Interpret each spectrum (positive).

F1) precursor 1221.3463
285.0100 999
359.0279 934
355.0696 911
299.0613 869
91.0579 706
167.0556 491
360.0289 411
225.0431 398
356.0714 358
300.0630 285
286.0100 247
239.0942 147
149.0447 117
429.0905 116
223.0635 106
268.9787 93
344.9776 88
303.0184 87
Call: Likely siloxane background ion. RT 14.4 min.

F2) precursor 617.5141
81.0705 999 C6H9+
95.0860 948 C7H11+
67.0549 720 C5H7+
109.1016 560 C8H13+
121.1014 498 C9H13+
69.0705 490 C5H9+
93.0704 460 C7H9+
83.0861 436 C6H11+
617.5153 378 precursor
135.1167 346 C10H15+
107.0859 327 C8H11+
97.1016 280 C7H13+
79.0548 278 C6H7+
339.2903 236 C21H39O3+
55.0550 233 C4H7+
123.1169 233 C9H15+
119.0858 209 C9H11+
149.1326 191 C11H17+
Call: Ion formula probably C39H69O5+. RT 14.5 min.

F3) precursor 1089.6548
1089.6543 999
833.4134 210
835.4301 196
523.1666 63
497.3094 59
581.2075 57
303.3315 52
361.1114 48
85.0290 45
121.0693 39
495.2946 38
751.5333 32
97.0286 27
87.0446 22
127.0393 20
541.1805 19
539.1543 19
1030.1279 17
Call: Fragments with one fitting formula: 127.0393 C6H7O3+, 97.0286 C5H5O2+, 87.0446 C4H7O2+, 85.0290 C4H5O2+. RT 14.6 min.

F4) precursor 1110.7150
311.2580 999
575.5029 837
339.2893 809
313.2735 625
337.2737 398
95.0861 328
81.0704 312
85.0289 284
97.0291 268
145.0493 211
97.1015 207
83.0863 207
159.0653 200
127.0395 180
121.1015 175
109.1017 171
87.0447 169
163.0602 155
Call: Fragments with one fitting formula: 127.0395 C6H7O3+, 121.1015 C9H13+, 109.1017 C8H13+, 97.1015 C7H13+, 97.0291 C5H5O2+, 95.0861 C7H11+, 87.0447 C4H7O2+, 85.0289 C4H5O2+, 83.0863 C6H11+, 81.0704 C6H9+. RT 14.7 min.

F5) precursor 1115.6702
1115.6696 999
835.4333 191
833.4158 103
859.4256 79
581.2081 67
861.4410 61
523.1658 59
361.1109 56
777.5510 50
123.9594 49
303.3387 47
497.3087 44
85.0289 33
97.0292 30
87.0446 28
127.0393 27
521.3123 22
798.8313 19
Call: Fragments with one fitting formula: 127.0393 C6H7O3+, 97.0292 C5H5O2+, 87.0446 C4H7O2+, 85.0289 C4H5O2+. RT 14.8 min.

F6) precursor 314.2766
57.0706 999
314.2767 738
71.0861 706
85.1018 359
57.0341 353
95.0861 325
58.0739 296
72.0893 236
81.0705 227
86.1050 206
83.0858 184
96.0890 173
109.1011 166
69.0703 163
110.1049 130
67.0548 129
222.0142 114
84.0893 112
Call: A weak lead: MG 16:0, C19H38O4, [M+H-H2O]+. The selected precursor is its M+1 isotope peak. RT 14.8 min.

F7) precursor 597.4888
67.0549 999 C5H7+
81.0705 972 C6H9+
95.0860 918 C7H11+
597.4882 671 precursor
93.0704 559 C7H9+
107.0859 434 C8H11+
79.0549 410 C6H7+
109.1015 399 C8H13+
83.0860 329 C6H11+
69.0705 319 C5H9+
121.1016 300 C9H13+
133.1015 283 C10H13+
135.1169 279 C10H15+
147.1172 264 C11H15+
119.0858 234 C9H11+
91.0548 232 C7H7+
55.0550 212 C4H7+
541.4586 192
Call: Ion formula probably C39H65O4+. This ion alone may not settle the call. RT 14.9 min.

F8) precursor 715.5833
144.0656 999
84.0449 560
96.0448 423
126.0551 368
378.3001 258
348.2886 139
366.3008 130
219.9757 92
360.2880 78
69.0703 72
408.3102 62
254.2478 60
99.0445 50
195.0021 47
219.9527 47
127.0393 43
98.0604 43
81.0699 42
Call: Fragments with one fitting formula: 144.0656 C6H10NO3+, 126.0551 C6H8NO2+, 99.0445 C5H7O2+, 96.0448 C5H6NO+, 84.0449 C4H6NO+, 69.0703 C5H9+. Tentative formulas, best first: C40H79N2O8+, score 0.43. RT 15.0 min.

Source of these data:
Source: Trichormus variabilis ATCC 29413
MS platform: Q Exactive HF
Preparation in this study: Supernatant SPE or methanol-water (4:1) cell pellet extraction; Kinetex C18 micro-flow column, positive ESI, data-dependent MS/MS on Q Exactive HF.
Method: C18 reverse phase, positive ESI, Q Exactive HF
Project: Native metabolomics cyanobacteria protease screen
Keywords: Native metabolomics, Cyanobacteria, Protease, Inhibitor
